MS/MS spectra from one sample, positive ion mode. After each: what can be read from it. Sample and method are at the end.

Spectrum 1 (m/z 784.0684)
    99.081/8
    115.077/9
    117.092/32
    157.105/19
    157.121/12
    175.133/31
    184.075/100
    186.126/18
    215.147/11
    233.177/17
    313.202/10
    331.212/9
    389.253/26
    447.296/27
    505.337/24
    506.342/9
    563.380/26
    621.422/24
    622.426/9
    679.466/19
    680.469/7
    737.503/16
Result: Fragments with one fitting formula: 115.077 C6H11O2+, 99.081 C6H11O+. Formula: undetermined. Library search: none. It comes off at 9.6 min.

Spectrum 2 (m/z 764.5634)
    79.065/10
    87.045/46 "C4H7O2+"
    99.081/35 "C6H11O+"
    101.097/9 "C6H13O+"
    108.087/89
    115.077/49
    117.092/94 "C6H13O2+"
    137.107/32
    157.124/45 "C9H17O2+"
    159.140/11
    166.129/24
    173.121/12 "C12H15N+•"
    175.134/100 "C9H19O3+"
    176.140/9
    184.077/26 "C12H10NO+"
    233.176/43 "C12H25O4+"
    251.191/8
    291.215/14
    309.234/10
    367.273/12
    425.313/15
    627.540/15 "C41H71O4+"
Result: Likely the lipid PC O-36:6 (C44H78NO7P, [M+H]+). A better scan would help confirm this. (p = 0.73). It comes off at 9.6 min.

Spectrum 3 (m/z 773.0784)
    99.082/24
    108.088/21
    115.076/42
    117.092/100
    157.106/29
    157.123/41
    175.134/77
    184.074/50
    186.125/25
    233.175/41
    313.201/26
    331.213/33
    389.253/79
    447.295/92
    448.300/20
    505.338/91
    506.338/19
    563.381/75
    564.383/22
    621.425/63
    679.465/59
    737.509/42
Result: Fragments with one fitting formula: 117.092 C6H13O2+, 99.082 C6H11O+. Formula: undetermined. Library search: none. It comes off at 9.7 min.

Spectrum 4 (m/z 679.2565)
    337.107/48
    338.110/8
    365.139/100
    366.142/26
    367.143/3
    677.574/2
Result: Formula candidates: C40H39O10+ 0.18. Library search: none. It comes off at 9.7 min.

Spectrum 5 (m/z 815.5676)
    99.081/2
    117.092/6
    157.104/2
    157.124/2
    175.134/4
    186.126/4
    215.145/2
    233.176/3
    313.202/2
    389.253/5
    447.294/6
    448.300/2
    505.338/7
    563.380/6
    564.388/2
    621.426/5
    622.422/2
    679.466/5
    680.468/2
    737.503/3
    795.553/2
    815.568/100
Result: Fragments with one fitting formula: 157.124 C9H17O2+, 117.092 C6H13O2+. Formula: undetermined. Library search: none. It comes off at 9.8 min.

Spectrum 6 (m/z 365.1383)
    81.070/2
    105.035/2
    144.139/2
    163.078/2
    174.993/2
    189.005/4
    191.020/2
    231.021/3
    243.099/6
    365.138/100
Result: Best ion formula, uncertain: C20H22NaO5+. A better scan would help confirm this. It comes off at 9.8 min.

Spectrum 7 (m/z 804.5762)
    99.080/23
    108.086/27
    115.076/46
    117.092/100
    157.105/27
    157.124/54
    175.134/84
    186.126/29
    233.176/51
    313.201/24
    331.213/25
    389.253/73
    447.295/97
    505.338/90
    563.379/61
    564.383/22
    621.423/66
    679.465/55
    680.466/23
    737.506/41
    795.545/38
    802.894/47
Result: Fragments with one fitting formula: 157.124 C9H17O2+. Formula: undetermined. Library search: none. It comes off at 9.8 min.

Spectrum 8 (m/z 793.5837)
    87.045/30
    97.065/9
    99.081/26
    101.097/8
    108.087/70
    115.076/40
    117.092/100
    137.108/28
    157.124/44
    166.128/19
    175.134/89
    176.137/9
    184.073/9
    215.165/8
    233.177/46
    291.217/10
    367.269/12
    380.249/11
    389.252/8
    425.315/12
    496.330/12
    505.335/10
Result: Fragments with one fitting formula: 157.124 C9H17O2+, 137.108 C8H13N2+, 115.076 C6H11O2+, 87.045 C4H7O2+. Formula: undetermined. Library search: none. It comes off at 9.8 min.

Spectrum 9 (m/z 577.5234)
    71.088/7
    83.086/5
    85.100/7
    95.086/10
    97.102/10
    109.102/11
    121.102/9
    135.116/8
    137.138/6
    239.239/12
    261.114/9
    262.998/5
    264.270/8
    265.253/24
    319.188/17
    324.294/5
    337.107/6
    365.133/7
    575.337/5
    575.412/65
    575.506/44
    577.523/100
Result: Best ion formula, uncertain: C37H69O4+. A better scan would help confirm this. It comes off at 9.9 min.

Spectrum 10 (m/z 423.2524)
    95.090/7
    109.103/6 "C8H13+"
    133.102/5 "C10H13+"
    134.985/10 "C3H4O4P+"
    135.117/11 "C10H15+"
    137.133/11 "C10H17+"
    147.121/8
    152.996/47 "C3H6O5P+"
    161.132/7
    162.980/38 "C4H4O5P+"
    180.990/100 "C4H6O6P+"
    181.993/7
    189.166/4 "C14H21+"
    191.182/4
    199.002/23 "C4H8O7P+"
    229.196/5 "C17H25+"
    237.052/8 "C8H14O6P+"
    321.142/4
    407.369/5
    421.237/6
Result: Tentatively dibutyl 2-dibutoxyphosphorylbutanedioate, CCCCOC(=O)CC(C(=O)OCCCC)P(=O)(OCCCC)OCCCC (C20H39O7P, [M+H]+). (p = 0.61). It comes off at 10.0 min.
Candidates for C20H39O7P [M+H]+, with the chance of each: dibutyl 2-dibutoxyphosphorylbutanedioate, CCCCOC(=O)CC(C(=O)OCCCC)P(=O)(OCCCC)OCCCC, p=0.61 | other, p=0.39

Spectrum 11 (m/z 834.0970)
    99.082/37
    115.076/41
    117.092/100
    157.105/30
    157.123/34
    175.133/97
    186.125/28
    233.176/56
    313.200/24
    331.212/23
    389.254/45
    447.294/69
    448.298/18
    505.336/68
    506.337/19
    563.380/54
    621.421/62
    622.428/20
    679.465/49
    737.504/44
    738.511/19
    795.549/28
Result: Fragments with one fitting formula: 99.082 C6H11O+. Formula: undetermined. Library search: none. It comes off at 10.0 min.

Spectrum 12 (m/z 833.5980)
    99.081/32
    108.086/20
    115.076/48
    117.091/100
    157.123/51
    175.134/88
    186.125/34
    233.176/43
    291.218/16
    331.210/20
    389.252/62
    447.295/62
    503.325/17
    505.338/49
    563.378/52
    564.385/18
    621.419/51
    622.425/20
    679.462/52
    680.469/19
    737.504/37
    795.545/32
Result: Fragments with one fitting formula: 99.081 C6H11O+. Formula: undetermined. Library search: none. It comes off at 10.1 min.

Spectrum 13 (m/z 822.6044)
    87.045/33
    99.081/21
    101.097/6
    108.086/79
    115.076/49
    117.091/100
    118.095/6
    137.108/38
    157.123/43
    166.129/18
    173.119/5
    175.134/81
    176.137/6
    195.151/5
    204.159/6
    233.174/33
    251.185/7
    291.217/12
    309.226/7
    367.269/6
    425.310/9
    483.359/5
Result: Fragments with one fitting formula: 137.108 C8H13N2+, 101.097 C6H13O+, 99.081 C6H11O+, 87.045 C4H7O2+. Formula: undetermined. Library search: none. It comes off at 10.1 min.

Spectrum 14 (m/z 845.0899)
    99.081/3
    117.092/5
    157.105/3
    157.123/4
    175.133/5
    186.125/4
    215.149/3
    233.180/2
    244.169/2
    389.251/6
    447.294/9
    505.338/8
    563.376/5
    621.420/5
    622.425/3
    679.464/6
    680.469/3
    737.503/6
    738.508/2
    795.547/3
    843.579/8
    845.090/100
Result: Formula: undetermined. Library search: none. It comes off at 10.1 min.

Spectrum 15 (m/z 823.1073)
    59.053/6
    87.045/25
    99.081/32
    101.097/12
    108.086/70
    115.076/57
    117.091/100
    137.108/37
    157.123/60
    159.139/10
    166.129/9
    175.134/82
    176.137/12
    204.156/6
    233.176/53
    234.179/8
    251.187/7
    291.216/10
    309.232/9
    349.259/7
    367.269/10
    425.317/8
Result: Fragments with one fitting formula: 137.108 C8H13N2+, 101.097 C6H13O+, 87.045 C4H7O2+. Formula: undetermined. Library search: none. It comes off at 10.1 min.

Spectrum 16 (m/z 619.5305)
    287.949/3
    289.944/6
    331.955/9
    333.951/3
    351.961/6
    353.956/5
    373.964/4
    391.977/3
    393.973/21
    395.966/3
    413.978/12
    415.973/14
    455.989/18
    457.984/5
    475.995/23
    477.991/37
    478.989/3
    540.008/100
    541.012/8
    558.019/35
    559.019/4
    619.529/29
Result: Best ion formula, uncertain: C39H71O5+. Some main peaks are unassigned, so the spectrum may be mixed. It comes off at 10.1 min.

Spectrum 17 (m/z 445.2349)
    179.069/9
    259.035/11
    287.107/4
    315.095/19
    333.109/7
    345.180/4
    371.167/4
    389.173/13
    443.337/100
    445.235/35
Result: Best ion formula, uncertain: C20H39NaO7P+. It comes off at 10.2 min.

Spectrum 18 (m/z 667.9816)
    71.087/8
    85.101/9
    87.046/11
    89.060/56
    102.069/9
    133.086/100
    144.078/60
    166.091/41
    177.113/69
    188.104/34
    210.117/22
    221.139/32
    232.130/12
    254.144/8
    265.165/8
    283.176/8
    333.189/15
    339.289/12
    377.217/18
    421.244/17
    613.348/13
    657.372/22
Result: Fragments with one fitting formula: 89.060 C4H9O2+, 87.046 C4H7O2+, 85.101 C6H13+, 71.087 C5H11+. Possible markers: 89.060 (polyethylene glycol unit). Formula: undetermined. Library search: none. It comes off at 10.3 min.

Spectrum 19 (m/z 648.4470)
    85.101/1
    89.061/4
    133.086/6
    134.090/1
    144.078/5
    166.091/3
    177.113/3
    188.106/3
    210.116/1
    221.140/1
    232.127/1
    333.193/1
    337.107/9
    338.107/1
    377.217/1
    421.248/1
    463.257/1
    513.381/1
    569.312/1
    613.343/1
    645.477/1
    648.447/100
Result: Fragments with one fitting formula: 89.061 C4H9O2+, 85.101 C6H13+. Possible markers: 89.061 (polyethylene glycol unit). Formula: undetermined. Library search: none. It comes off at 10.3 min.

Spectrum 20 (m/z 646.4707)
    89.061/60
    117.091/9 "C6H13O2+"
    133.086/100
    134.090/7
    144.078/46
    166.091/29
    175.098/7 "C8H15O4+"
    177.113/62
    178.116/8
    188.105/23 "C10H15NNaO+"
    210.116/10
    221.138/18
    232.130/9
    283.174/6
    333.189/10 "C14H30NaO7+"
    337.105/26
    377.218/14 "C19H32NNaO5+•"
    419.227/6
    421.240/13
    613.340/13
    643.519/10
    644.521/7
Result: Best ion formula, uncertain: C36H65NNaO7+. This ion alone may not settle the call. (p = 0.50). It comes off at 10.3 min.

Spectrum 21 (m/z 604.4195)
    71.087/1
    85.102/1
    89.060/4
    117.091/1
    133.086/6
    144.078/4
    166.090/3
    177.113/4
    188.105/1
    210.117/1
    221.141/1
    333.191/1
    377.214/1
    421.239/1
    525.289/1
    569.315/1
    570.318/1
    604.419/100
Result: Fragments with one fitting formula: 89.060 C4H9O2+, 85.102 C6H13+. Possible markers: 89.060 (polyethylene glycol unit). Formula: undetermined. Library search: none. It comes off at 10.3 min.

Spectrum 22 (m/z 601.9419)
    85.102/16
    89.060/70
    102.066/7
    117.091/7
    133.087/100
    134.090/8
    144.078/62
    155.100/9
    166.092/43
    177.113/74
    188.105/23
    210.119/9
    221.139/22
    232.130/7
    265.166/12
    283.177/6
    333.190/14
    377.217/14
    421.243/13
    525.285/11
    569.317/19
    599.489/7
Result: Fragments with one fitting formula: 102.066 C3H8N3O+, 89.060 C4H9O2+, 85.102 C6H13+. Possible markers: 89.060 (polyethylene glycol unit). Formula: undetermined. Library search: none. It comes off at 10.3 min.

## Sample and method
Organism or sample type: Homo sapiens
Mass spectrometer: maXis
Preparation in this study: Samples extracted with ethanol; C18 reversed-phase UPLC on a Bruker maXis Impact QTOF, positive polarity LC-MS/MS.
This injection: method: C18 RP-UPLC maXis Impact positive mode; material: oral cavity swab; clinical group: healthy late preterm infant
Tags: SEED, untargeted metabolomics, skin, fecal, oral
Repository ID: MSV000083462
